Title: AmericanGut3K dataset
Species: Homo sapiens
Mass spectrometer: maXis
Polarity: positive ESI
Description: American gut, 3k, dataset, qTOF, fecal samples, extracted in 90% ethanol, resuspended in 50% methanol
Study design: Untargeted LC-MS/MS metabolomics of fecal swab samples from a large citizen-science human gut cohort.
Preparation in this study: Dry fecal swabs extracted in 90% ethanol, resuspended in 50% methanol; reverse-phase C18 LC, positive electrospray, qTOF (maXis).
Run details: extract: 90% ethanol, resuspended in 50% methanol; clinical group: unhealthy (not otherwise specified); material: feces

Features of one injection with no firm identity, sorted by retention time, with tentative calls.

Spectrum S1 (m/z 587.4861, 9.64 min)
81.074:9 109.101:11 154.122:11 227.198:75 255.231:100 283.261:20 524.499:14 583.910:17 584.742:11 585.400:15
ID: Ion formula probably C34H67O7+.

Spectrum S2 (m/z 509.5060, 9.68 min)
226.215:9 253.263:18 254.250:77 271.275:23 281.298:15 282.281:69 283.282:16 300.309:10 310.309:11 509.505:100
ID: Ion formula probably C32H65N2O2+. A better scan would help confirm this.

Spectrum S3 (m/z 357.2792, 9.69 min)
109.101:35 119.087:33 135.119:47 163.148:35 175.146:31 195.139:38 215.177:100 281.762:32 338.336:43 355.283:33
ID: Low-mass fragments fit 163.148 C12H19+, 109.101 C8H13+. No confident formula. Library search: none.

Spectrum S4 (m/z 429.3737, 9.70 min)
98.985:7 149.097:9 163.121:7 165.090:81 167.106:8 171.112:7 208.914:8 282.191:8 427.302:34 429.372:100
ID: Ion formula probably C29H49O2+.
Fragment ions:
  149.097 C10H13O+
  165.090 C10H13O2+
  167.106 C10H15O2+
  429.372 precursor

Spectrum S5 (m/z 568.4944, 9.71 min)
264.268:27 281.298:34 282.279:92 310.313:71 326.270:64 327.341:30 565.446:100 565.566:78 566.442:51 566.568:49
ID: Ion formula probably C34H66NO5+. Much of the strong signal is not assigned to this ion.

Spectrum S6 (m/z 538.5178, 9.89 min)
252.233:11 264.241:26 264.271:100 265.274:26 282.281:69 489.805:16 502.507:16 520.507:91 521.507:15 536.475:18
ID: Ion formula C34H68NO3+; adduct and structure open.

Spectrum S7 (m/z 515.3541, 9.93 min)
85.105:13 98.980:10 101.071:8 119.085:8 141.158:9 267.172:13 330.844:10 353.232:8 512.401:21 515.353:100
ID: Ion formula probably C28H51O8+. A better scan would help confirm this.

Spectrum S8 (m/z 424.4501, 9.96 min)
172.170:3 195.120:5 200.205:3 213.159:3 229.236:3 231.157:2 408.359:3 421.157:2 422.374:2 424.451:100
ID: Ion formula probably C28H58NO+. A better scan would help confirm this.

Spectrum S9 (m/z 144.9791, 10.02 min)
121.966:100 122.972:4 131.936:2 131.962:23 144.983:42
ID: Reads as inorganic or metal-containing ion. A better scan would help confirm this.

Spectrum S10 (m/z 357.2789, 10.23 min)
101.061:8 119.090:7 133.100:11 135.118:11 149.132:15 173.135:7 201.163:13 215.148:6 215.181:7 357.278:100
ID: Ion formula C24H37O2+; adduct and structure open.

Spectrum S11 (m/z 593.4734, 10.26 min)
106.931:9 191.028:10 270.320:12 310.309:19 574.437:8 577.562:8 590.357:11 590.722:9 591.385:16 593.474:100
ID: Ion formula probably C36H65O6+. A better scan would help confirm this.

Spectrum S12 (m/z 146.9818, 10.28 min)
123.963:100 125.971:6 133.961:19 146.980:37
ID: Reads as inorganic or metal-containing ion.

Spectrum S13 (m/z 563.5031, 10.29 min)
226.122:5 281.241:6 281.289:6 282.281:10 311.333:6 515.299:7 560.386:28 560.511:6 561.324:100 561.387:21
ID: Ion formula C36H67O4+; adduct and structure open. A better scan would help confirm this. Much of the strong signal is not assigned to this ion.

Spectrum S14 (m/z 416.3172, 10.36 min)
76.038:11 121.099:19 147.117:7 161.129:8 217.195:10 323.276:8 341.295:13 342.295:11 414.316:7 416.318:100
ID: Low-mass fragments fit 147.117 C11H15+, 76.038 C2H6NO2+. No confident formula. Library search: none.

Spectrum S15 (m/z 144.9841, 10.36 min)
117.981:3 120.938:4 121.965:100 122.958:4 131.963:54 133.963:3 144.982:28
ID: Ion formula probably C5H2N2NaS+. A better scan would help confirm this. Much of the strong signal is not assigned to this ion.

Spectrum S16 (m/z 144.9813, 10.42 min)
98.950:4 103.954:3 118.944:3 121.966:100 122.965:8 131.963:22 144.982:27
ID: Reads as inorganic or metal-containing ion.

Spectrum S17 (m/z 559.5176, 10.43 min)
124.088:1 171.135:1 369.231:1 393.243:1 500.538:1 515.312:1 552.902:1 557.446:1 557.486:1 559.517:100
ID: Ion formula probably C34H68N2NaO2+. Another ion of the same compound would help confirm this.

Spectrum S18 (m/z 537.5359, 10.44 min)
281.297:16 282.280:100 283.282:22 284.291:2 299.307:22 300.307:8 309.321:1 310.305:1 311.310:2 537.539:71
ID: Tentative formulas, best first: C34H69N2O2+, score 0.49. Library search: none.

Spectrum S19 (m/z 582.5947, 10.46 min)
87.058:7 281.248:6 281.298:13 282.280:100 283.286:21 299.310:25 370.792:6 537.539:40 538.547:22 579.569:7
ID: [M+NH4]+ of C36H72N2O2; a weak lead is N-[2-(hexadecanoylamino)ethyl]octadecanamide, CCCCCCCCCCCCCCCCCC(=O)NCCNC(=O)CCCCCCCCCCCCCCC or something close to it. A better scan would help confirm this.
Fragment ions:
  281.248 C18H33O2+
  282.280 C18H36NO+
Structure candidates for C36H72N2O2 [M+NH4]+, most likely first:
  51% N-[2-(hexadecanoylamino)ethyl]octadecanamide, CCCCCCCCCCCCCCCCCC(=O)NCCNC(=O)CCCCCCCCCCCCCCC
  49% other
